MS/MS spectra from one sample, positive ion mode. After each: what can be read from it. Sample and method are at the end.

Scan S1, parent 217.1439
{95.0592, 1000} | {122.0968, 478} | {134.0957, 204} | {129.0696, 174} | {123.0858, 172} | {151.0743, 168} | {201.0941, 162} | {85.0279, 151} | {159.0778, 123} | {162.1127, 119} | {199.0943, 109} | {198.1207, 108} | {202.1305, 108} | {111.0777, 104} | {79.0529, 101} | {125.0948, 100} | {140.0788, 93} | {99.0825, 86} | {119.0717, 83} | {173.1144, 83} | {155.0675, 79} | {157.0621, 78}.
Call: Tentative composition C11H21O4+. This scan alone may not settle the call. RT 169 s.

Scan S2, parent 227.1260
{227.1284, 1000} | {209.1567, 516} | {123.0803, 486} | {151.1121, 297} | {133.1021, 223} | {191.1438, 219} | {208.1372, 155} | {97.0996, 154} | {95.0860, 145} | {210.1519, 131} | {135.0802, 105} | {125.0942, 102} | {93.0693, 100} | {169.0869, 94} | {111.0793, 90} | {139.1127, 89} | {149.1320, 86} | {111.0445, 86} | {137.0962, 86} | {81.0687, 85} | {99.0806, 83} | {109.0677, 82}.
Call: Neutral losses: C6H10O4 to 81.0687. Small ions: 149.1320 C11H17+, 137.0962 C9H13O+, 135.0802 C9H11O+, 123.0803 C8H11O+, 99.0806 C6H11O+, 93.0693 C7H9+. RT 172 s.

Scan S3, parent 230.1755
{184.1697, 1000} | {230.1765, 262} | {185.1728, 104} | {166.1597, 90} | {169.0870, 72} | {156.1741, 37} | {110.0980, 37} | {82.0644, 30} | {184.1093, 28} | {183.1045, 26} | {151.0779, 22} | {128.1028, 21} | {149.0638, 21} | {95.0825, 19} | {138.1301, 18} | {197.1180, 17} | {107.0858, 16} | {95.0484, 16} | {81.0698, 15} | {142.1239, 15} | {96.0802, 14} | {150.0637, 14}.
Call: Ion C12H24NO3+, likely [M+H]+ of C12H23NO3; structure open. Class: Carboxylic acids and derivatives. This scan alone may not settle the call. RT 170 s.
Fragment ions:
230.1765 C12H24NO3+ (precursor)
184.1697 C11H22NO+ (CH2O2 lost)

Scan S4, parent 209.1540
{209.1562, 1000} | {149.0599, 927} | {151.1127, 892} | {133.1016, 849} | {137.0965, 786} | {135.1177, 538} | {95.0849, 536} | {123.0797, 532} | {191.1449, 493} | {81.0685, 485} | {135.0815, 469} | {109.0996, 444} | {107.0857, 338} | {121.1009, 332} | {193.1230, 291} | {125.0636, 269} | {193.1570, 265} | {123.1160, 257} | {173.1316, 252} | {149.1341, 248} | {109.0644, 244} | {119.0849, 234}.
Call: Neutral losses: 2 H2O to 173.1316. Small ions: 123.1160 C9H15+, 123.0797 C8H11O+, 121.1009 C9H13+, 119.0849 C9H11+, 109.0644 C7H9O+, 107.0857 C8H11+, 95.0849 C7H11+. RT 174 s.

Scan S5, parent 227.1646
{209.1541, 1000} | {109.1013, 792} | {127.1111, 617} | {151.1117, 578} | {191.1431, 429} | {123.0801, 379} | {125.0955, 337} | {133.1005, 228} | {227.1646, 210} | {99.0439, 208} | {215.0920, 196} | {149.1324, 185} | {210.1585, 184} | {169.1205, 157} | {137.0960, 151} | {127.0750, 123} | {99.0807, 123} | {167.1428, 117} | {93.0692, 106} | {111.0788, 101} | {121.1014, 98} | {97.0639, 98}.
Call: Ion C13H23O3+, likely [M+H]+ of C13H22O3; structure open. RT 175 s.
Candidates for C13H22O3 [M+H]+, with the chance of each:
6,6-dimethyl-2,5,10-undecanetrione, CC(=O)CCCC(C)(C)C(=O)CCC(C)=O, p=0.19
other, p=0.81
Fragment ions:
227.1646 C13H23O3+ (precursor)
191.1431 C13H19O+ (2 H2O lost)
167.1428 C11H19O+ (C2H4O2 lost)
151.1117 C10H15O+ (C3H8O2 lost)
149.1324 C11H17+ (C2H6O3 lost)
137.0960 C9H13O+ (C4H10O2 lost)
133.1005 C10H13+ (C3H10O3 lost)
127.1111 C8H15O+
127.0750 C7H11O2+
125.0955 C8H13O+
123.0801 C8H11O+
121.1014 C9H13+
109.1013 C8H13+
99.0807 C6H11O+
99.0439 C5H7O2+
97.0639 C6H9O+
93.0692 C7H9+

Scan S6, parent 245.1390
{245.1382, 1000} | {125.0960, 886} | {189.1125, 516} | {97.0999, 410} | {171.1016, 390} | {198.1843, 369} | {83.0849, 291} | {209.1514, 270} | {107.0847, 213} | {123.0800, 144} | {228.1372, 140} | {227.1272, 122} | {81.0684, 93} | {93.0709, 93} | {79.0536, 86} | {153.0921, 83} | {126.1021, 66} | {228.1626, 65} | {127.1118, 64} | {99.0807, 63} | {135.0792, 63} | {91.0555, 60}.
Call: Ion C12H21O5+, likely [M+H]+ of C12H20O5; structure open. RT 172 s.
Fragment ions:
245.1382 C12H21O5+ (precursor)
227.1272 C12H19O4+ (H2O lost)
189.1125 C9H17O4+ (C3H4O lost)
171.1016 C9H15O3+ (C3H6O2 lost)
135.0792 C9H11O+
127.1118 C8H15O+
125.0960 C8H13O+
123.0800 C8H11O+
107.0847 C8H11+
99.0807 C6H11O+
83.0849 C6H11+
79.0536 C6H7+

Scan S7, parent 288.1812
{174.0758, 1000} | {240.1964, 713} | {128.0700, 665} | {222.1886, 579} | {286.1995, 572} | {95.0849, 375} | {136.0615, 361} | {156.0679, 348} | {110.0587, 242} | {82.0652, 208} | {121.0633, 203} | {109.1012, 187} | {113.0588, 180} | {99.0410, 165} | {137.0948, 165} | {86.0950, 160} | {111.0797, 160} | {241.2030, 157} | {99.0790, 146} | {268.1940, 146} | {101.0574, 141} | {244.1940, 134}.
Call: Ion C14H26NO5+, likely [M+H]+ of C14H25NO5; structure open. RT 170 s.

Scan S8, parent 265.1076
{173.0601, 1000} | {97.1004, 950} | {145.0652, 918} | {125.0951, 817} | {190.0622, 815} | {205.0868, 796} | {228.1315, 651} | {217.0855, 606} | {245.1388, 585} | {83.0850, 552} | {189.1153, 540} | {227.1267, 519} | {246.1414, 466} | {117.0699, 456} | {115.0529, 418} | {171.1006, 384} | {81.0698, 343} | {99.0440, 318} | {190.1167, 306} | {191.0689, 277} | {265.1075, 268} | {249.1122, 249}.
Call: The ion is C14H17O5+. This scan alone may not settle the call. RT 173 s.
Candidates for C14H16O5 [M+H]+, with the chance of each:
Scytalol D, COc1cc(O)c2c(c1)C(O)C(CC(C)=O)CC2=O, p=0.06
COC1=CC(=O)C2CC=CC(CC(=O)O)C2(C)C1=O, p=0.05
C=CC1C2C(=O)C3(OC)OCC1C3C=C2C(=O)OC, p=0.04
other, p=0.85
Fragment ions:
265.1075 C14H17O5+ (precursor)
217.0855 C13H13O3+ (CH4O2 lost)
191.0689 C11H11O3+ (C3H6O2 lost)
190.0622 C11H10O3+•
173.0601 C11H9O2+ (C3H8O3 lost)
145.0652 C10H9O+
125.0951 C8H13O+
117.0699 C9H9+
99.0440 C5H7O2+
97.1004 C7H13+
83.0850 C6H11+
81.0698 C6H9+

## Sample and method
Sample origin: Homo sapiens
Instrument: maXis
Material: stool
Clinical group: vaginal birth
Extract: 90% EtOH
Treatment: antibiotic use within <1 month
Project: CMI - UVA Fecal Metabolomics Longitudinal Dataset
Tags: CMI, GNPS, Fecal, Metabolomics
MassIVE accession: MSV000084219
